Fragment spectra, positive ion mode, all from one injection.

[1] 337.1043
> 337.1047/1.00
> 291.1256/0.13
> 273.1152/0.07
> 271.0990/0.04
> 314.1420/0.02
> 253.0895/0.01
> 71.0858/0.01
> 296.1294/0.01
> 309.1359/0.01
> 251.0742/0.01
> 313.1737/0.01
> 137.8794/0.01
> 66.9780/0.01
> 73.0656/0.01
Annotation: Ion formula C18H18NaO5+; adduct and structure open. Another ion of the same compound would help confirm this. Retention time: 407 s.

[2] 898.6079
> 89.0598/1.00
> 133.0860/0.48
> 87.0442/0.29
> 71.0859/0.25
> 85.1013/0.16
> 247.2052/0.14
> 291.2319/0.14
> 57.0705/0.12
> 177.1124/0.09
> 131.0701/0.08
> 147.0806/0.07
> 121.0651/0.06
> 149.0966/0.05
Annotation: Fragments: 133.0860 C6H13O3+, 89.0598 C4H9O2+, 87.0442 C4H7O2+. Tentatively CCCCCCCCCc1ccc(OCCOCCOCCOCCOCCOCCOCCOCCOCCOCCOCCOCCOCCOCCOCCO)cc1 or a related isomer (C45H84O16, [M+NH4]+). Class: Phenol ethers. Confidence 0.53. Retention time: 406 s.
Chance of each structure for C45H84O16 [M+NH4]+: CCCCCCCCCc1ccc(OCCOCCOCCOCCOCCOCCOCCOCCOCCOCCOCCOCCOCCOCCOCCO)cc1 0.38 | CCCCCCCCCc1ccccc1OCCOCCOCCOCCOCCOCCOCCOCCOCCOCCOCCOCCOCCOCCOCCO 0.06 | CCC(C)CCC(CC)c1ccc(OCCOCCOCCOCCOCCOCCOCCOCCOCCOCCOCCOCCOCCOCCOCCO)cc1 0.04 | CCCCCCC(C)(C)c1ccc(OCCOCCOCCOCCOCCOCCOCCOCCOCCOCCOCCOCCOCCOCCOCCO)cc1 0.04 | CCCCCC(C)(CC)c1ccc(OCCOCCOCCOCCOCCOCCOCCOCCOCCOCCOCCOCCOCCOCCOCCO)cc1 0.03 | not listed 0.45

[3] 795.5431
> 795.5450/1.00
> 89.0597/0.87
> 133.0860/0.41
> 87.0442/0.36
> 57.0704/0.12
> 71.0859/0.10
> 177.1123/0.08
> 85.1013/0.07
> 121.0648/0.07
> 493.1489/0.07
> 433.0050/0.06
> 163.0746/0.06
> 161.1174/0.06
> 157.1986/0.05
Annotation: C39H80NaO14+; most likely C39H80O14 as [M+Na]+. No structure assigned. Class: Organooxygen compounds. Another ion of the same compound would help confirm this. Confidence 0.83. Retention time: 411 s.

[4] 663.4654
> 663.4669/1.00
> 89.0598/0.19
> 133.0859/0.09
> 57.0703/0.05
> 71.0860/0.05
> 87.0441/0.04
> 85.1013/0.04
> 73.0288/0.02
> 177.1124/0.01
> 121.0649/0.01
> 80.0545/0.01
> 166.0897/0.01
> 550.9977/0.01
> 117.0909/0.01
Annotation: Tentatively C13-Alcohol-10-ethoxylate, CCCCCCCCCCCCCOCCOCCOCCOCCOCCOCCOCCOCCOCCOCCO or a related isomer (C33H68O11, [M+Na]+). Class: Organooxygen compounds. Another ion of the same compound would help confirm this. Confidence 0.52. Retention time: 416 s.

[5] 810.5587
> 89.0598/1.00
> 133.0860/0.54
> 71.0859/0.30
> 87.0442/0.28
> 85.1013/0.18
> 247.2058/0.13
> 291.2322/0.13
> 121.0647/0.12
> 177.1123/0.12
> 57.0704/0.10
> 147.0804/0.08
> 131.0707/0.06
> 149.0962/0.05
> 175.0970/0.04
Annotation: Main product ions: 133.0860 C6H13O3+, 89.0598 C4H9O2+. Tentatively CCCCCCCCCc1ccc(OCCOCCOCCOCCOCCOCCOCCOCCOCCOCCOCCOCCOCCO)cc1 or a related isomer (C41H76O14, [M+NH4]+). Confidence 0.52. Retention time: 407 s.
Chance of each structure for C41H76O14 [M+NH4]+: CCCCCCCCCc1ccc(OCCOCCOCCOCCOCCOCCOCCOCCOCCOCCOCCOCCOCCO)cc1 0.23 | CCCCCCC(C)(C)c1ccc(OCCOCCOCCOCCOCCOCCOCCOCCOCCOCCOCCOCCOCCO)cc1 0.05 | CCC(C)CCC(CC)c1ccc(OCCOCCOCCOCCOCCOCCOCCOCCOCCOCCOCCOCCOCCO)cc1 0.05 | CCCCCC(C)(CC)c1ccc(OCCOCCOCCOCCOCCOCCOCCOCCOCCOCCOCCOCCOCCO)cc1 0.03 | not listed 0.64

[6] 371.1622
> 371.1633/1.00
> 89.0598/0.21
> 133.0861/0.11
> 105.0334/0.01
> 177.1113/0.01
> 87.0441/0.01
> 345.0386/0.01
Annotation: Small ions: 133.0861 C6H13O3+, 89.0598 C4H9O2+. No formula scored well. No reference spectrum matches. Retention time: 390 s.

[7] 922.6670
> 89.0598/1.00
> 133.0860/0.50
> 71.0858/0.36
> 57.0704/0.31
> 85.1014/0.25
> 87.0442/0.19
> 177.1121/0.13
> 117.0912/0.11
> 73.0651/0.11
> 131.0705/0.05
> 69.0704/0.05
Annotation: Main product ions: 133.0860 C6H13O3+, 89.0598 C4H9O2+. Tentatively CCCCCCCCCCCCCOCCOCCOCCOCCOCCOCCOCCOCCOCCOCCOCCOCCOCCOCCOCCOCCO or a related isomer (C45H92O17, [M+NH4]+). Confidence 0.51. Retention time: 414 s.
Chance of each structure for C45H92O17 [M+NH4]+: CCCCCCCCCCCCCOCCOCCOCCOCCOCCOCCOCCOCCOCCOCCOCCOCCOCCOCCOCCOCCO 0.33 | CC(C)CCCCCCCCCCOCCOCCOCCOCCOCCOCCOCCOCCOCCOCCOCCOCCOCCOCCOCCOCCO 0.09 | not listed 0.58

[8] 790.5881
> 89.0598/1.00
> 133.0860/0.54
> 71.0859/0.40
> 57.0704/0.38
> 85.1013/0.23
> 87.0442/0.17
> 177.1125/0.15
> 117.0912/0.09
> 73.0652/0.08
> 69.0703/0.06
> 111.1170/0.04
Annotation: Main product ions: 133.0860 C6H13O3+, 89.0598 C4H9O2+, 87.0442 C4H7O2+, 85.1013 C6H13+, 71.0859 C5H11+, 57.0704 C4H9+. C39H84NO14+; most likely C39H80O14 as [M+NH4]+. No structure assigned. Class: Organooxygen compounds. Confidence 0.90. Retention time: 411 s.
Chance of each structure for C39H80O14 [M+NH4]+: CCCCCCCCCCCCCOCCOCCOCCOCCOCCOCCOCCOCCOCCOCCOCCOCCOCCO 0.26 | CC(C)CCCCCCCCCCOCCOCCOCCOCCOCCOCCOCCOCCOCCOCCOCCOCCOCCO 0.05 | not listed 0.69

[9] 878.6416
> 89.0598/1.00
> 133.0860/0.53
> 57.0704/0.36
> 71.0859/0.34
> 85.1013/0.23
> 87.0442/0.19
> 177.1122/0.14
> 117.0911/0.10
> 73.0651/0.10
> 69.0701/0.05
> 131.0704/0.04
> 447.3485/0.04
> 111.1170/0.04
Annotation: Tentatively CCCCCCCCCCCCCOCCOCCOCCOCCOCCOCCOCCOCCOCCOCCOCCOCCOCCOCCOCCO or a related isomer (C43H88O16, [M+NH4]+). Class: Organooxygen compounds. Confidence 0.51. Retention time: 413 s.
Chance of each structure for C43H88O16 [M+NH4]+: CCCCCCCCCCCCCOCCOCCOCCOCCOCCOCCOCCOCCOCCOCCOCCOCCOCCOCCOCCO 0.28 | CC(C)CCCCCCCCCCOCCOCCOCCOCCOCCOCCOCCOCCOCCOCCOCCOCCOCCOCCOCCO 0.07 | not listed 0.65

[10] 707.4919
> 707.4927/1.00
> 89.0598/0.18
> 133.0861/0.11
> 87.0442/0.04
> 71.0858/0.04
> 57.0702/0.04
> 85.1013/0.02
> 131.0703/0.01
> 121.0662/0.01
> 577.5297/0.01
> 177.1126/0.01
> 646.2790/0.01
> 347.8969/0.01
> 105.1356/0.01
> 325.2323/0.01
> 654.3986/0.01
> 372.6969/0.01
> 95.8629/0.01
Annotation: C35H72NaO12+; most likely C35H72O12 as [M+Na]+. No structure assigned. Class: Organooxygen compounds. Another ion of the same compound would help confirm this. Confidence 0.89. Retention time: 415 s.

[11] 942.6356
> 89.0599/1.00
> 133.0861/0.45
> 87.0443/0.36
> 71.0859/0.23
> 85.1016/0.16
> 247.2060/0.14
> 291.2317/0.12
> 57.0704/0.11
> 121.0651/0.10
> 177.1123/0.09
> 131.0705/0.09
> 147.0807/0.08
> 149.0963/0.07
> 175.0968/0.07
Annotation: Fragments: 133.0861 C6H13O3+, 89.0599 C4H9O2+, 87.0443 C4H7O2+. Tentatively CCCCCCCCCc1ccc(OCCOCCOCCOCCOCCOCCOCCOCCOCCOCCOCCOCCOCCOCCOCCOCCO)cc1 or a related isomer (C47H88O17, [M+NH4]+). Confidence 0.52. Retention time: 406 s.
Chance of each structure for C47H88O17 [M+NH4]+: CCCCCCCCCc1ccc(OCCOCCOCCOCCOCCOCCOCCOCCOCCOCCOCCOCCOCCOCCOCCOCCO)cc1 0.37 | CCCCCCC(C)(C)c1ccc(OCCOCCOCCOCCOCCOCCOCCOCCOCCOCCOCCOCCOCCOCCOCCOCCO)cc1 0.07 | CCCCCC(C)(CC)c1ccc(OCCOCCOCCOCCOCCOCCOCCOCCOCCOCCOCCOCCOCCOCCOCCOCCO)cc1 0.06 | CCCC(C)(CC(C)C)c1ccc(OCCOCCOCCOCCOCCOCCOCCOCCOCCOCCOCCOCCOCCOCCOCCOCCO)cc1 0.06 | not listed 0.44

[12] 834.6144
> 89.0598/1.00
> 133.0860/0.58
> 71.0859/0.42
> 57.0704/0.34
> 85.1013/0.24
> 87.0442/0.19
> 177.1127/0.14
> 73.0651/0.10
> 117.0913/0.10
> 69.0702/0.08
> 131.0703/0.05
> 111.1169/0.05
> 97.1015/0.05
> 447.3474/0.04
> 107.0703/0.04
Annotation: Peaks explained: 133.0860 C6H13O3+, 89.0598 C4H9O2+, 71.0859 C5H11+. C41H88NO15+; most likely C41H84O15 as [M+NH4]+. No structure assigned. Class: Organooxygen compounds. Confidence 0.83. Retention time: 410 s.
Chance of each structure for C41H84O15 [M+NH4]+: CCCCCCCCCCCCCOCCOCCOCCOCCOCCOCCOCCOCCOCCOCCOCCOCCOCCOCCO 0.28 | CC(C)CCCCCCCCCCOCCOCCOCCOCCOCCOCCOCCOCCOCCOCCOCCOCCOCCOCCO 0.06 | not listed 0.66

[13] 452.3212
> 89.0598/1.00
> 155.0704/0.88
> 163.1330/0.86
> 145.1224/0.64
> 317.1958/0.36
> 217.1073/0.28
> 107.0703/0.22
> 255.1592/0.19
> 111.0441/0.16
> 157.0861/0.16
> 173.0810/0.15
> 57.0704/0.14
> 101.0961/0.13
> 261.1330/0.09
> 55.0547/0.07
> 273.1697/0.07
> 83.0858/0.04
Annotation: Main product ions: 217.1073 C10H17O5+, 163.1330 C8H19O3+, 155.0704 C8H11O3+, 145.1224 C8H17O2+, 107.0703 C4H11O3+, 89.0598 C4H9O2+. [M+NH4]+ of C22H42O8, probably Bis[2-(2-butoxyethoxy)ethyl] hexandioate, CCCCOCCOCCOC(=O)CCCCC(=O)OCCOCCOCCCC. Confidence 0.71. Retention time: 386 s.
Chance of each structure for C22H42O8 [M+NH4]+: Bis[2-(2-butoxyethoxy)ethyl] hexandioate, CCCCOCCOCCOC(=O)CCCCC(=O)OCCOCCOCCCC 0.71 | bis[2-(2-butoxyethoxy)ethyl] 2-propylpropanedioate, CCCCOCCOCCOC(=O)C(CCC)C(=O)OCCOCCOCCCC 0.03 | not listed 0.26

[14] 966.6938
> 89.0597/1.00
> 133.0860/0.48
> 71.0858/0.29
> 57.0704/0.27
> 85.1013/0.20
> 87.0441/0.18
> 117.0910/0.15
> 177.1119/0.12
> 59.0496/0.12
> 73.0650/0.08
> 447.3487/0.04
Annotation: Fragments: 133.0860 C6H13O3+, 89.0597 C4H9O2+, 71.0858 C5H11+. Tentatively CCCCCCCCCCCCCOCCOCCOCCOCCOCCOCCOCCOCCOCCOCCOCCOCCOCCOCCOCCOCCOCCO or a related isomer (C47H96O18, [M+NH4]+). Confidence 0.51. Retention time: 418 s.
Chance of each structure for C47H96O18 [M+NH4]+: CCCCCCCCCCCCCOCCOCCOCCOCCOCCOCCOCCOCCOCCOCCOCCOCCOCCOCCOCCOCCOCCO 0.28 | CC(C)CCCCCCCCCCOCCOCCOCCOCCOCCOCCOCCOCCOCCOCCOCCOCCOCCOCCOCCOCCOCCO 0.15 | not listed 0.57

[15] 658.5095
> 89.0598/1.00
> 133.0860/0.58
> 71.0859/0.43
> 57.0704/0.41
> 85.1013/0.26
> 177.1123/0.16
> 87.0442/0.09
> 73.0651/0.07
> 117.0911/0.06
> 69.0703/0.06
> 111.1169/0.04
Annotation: Fragments: 133.0860 C6H13O3+, 89.0598 C4H9O2+, 71.0859 C5H11+. Tentatively C13-Alcohol-10-ethoxylate, CCCCCCCCCCCCCOCCOCCOCCOCCOCCOCCOCCOCCOCCOCCO or a related isomer (C33H68O11, [M+NH4]+). Class: Organooxygen compounds. Confidence 0.53. Retention time: 416 s.
Chance of each structure for C33H68O11 [M+NH4]+: C13-Alcohol-10-ethoxylate, CCCCCCCCCCCCCOCCOCCOCCOCCOCCOCCOCCOCCOCCOCCO 0.38 | CC(C)CCCCCCCCCCOCCOCCOCCOCCOCCOCCOCCOCCOCCOCCO 0.04 | not listed 0.58

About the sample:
MS platform: Q Exactive
Method: C18 RP-UHPLC Q Exactive positive
Run type: blank
Study: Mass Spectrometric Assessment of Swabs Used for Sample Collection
